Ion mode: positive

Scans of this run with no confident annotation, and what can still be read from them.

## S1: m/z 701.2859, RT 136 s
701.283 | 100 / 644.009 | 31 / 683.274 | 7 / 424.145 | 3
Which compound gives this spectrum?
Ion formula probably C27H50NaO19+. This ion alone may not settle the call.

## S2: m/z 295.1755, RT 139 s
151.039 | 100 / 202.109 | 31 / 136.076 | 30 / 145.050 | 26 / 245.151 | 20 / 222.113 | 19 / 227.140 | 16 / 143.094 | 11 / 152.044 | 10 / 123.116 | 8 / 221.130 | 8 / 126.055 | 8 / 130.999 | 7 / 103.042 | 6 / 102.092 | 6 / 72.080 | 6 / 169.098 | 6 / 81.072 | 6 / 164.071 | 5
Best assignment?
By mass alone: 136.076 C8H10NO+, 72.080 C4H10N+.

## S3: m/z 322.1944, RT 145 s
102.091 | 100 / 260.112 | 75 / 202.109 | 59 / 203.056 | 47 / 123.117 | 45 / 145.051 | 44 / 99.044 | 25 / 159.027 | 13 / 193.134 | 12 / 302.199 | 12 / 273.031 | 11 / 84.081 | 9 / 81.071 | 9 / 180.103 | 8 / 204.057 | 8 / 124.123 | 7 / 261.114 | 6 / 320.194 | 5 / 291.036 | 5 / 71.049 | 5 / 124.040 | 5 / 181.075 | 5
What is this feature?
By mass alone: 123.117 C9H15+, 99.044 C5H7O2+, 84.081 C5H10N+, 81.071 C6H9+.

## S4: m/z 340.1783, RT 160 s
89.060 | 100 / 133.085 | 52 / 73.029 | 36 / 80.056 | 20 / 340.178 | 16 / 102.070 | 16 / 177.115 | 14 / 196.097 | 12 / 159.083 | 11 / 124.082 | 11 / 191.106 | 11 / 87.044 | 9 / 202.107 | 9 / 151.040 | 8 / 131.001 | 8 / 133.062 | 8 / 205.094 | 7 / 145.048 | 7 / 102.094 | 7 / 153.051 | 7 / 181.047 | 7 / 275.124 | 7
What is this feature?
By mass alone: 89.060 C4H9O2+, 87.044 C4H7O2+, 73.029 C3H5O2+.

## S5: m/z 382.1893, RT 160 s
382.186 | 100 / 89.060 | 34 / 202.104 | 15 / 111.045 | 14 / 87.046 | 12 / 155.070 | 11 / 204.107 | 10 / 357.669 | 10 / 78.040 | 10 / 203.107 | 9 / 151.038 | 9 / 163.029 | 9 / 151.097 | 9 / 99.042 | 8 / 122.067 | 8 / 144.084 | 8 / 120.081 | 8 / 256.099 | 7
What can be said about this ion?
By mass alone: 120.081 C8H10N+, 111.045 C6H7O2+, 89.060 C4H9O2+.

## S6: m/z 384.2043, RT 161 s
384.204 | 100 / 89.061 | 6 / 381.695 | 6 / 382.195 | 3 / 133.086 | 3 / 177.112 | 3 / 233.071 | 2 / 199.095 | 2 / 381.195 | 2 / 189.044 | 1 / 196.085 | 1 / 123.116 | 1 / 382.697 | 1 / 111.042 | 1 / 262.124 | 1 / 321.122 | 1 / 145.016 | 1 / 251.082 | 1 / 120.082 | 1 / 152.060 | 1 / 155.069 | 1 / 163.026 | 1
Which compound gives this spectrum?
By mass alone: 123.116 C9H15+, 120.082 C8H10N+.

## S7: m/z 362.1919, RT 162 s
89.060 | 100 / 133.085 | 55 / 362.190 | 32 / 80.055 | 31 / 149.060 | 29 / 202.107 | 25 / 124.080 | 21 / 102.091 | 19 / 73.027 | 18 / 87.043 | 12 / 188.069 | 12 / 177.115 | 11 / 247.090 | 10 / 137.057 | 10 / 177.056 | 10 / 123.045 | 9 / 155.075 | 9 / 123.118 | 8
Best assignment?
By mass alone: 123.045 C7H7O2+, 89.060 C4H9O2+, 87.043 C4H7O2+.

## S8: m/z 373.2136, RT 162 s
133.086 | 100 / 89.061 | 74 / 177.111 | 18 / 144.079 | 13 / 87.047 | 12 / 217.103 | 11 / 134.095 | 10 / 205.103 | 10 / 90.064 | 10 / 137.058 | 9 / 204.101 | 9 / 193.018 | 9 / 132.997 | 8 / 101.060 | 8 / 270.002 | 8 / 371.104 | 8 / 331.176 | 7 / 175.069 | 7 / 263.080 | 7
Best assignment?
Probably not a sample metabolite as such: magnesium adduct ion, MgC17H35NO4S+. (p = 0.54)

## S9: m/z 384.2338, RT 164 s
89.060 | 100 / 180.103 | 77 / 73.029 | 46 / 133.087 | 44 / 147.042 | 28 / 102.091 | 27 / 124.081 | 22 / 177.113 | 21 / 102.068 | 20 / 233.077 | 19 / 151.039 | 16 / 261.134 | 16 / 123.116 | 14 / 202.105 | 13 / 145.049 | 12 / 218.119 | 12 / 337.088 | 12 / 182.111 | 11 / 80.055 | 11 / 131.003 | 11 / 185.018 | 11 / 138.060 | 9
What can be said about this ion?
By mass alone: 89.060 C4H9O2+, 73.029 C3H5O2+.

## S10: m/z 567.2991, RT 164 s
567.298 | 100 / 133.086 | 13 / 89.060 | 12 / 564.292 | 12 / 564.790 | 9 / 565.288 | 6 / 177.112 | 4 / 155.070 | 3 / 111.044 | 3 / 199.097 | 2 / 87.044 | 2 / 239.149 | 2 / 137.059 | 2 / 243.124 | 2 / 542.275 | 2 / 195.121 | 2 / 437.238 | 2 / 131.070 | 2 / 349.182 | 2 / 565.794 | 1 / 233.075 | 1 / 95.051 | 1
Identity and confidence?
By mass alone: 133.086 C6H13O3+, 89.060 C4H9O2+, 87.044 C4H7O2+.

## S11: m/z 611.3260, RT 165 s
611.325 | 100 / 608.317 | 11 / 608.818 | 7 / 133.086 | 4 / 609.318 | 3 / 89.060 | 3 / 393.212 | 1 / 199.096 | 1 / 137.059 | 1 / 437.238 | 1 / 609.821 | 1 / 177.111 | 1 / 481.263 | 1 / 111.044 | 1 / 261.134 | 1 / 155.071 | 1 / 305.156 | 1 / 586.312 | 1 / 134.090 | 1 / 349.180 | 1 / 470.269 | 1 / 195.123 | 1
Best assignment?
By mass alone: 155.071 C8H11O3+, 133.086 C6H13O3+, 89.060 C4H9O2+.

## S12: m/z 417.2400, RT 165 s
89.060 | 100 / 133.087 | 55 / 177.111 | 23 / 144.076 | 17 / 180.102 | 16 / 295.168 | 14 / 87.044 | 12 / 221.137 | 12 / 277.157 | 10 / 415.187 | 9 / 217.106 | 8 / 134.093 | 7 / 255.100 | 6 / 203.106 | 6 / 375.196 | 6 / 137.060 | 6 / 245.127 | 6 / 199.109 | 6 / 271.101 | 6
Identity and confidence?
Probably not a sample metabolite as such: magnesium adduct ion, MgC13H37N4O9+. (p = 0.59)

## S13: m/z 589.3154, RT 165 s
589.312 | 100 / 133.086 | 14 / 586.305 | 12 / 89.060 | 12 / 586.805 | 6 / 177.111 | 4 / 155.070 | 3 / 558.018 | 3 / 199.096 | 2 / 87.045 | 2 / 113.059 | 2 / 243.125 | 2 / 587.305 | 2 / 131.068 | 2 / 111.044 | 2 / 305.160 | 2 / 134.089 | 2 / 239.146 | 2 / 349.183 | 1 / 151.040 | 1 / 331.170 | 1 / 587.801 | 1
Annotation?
By mass alone: 133.086 C6H13O3+, 89.060 C4H9O2+.

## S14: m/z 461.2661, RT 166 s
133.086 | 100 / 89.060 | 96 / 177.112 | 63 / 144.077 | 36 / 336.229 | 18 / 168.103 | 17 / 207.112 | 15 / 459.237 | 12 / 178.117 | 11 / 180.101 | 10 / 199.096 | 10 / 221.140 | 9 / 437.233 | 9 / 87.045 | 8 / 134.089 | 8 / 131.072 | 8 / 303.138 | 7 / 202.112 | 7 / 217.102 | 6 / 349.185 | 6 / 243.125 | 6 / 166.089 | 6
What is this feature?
By mass alone: 168.103 C9H14NO2+, 144.077 C5H10N3O2+, 133.086 C6H13O3+, 89.060 C4H9O2+, 87.045 C4H7O2+.

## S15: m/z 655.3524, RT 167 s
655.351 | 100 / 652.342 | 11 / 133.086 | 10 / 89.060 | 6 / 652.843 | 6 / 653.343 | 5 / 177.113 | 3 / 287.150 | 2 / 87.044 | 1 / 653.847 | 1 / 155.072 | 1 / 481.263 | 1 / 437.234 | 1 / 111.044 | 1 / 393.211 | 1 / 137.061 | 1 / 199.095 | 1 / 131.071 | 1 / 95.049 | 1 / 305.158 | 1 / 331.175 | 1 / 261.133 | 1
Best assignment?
By mass alone: 133.086 C6H13O3+, 131.071 C6H11O3+, 89.060 C4H9O2+, 87.044 C4H7O2+.
